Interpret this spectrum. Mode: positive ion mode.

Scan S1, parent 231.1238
strong (>30%): 231.1238 [C12H15N4O+ precursor]
medium (5-30%): 148.0867 [C8H10N3+ (C4H5NO lost)] 149.0708 [C8H9N2O+ (C4H6N2 lost)] 167.9618 190.0972 [C10H12N3O+ (C2H3N lost)]
weak (<5%): 120.9489 121.9566 123.9724 147.0914 [C9H11N2+ (C3H4N2O lost)] 149.0820 [C7H9N4+ (C5H6O lost)] 149.0897 172.0865 [C10H10N3+ (C2H5NO lost)] 173.0708 [C10H9N2O+ (C2H6N2 lost)] 189.1134 [C10H13N4+ (C2H2O lost)]
Call: Tentative composition C12H15N4O+. Estimated probability 0.53. Retention time: 8.2 min.

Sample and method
Species: Homo sapiens
Acquired on: Q Exactive
Run details: material: blood plasma
Project: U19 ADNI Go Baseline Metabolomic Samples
Tags: plasma
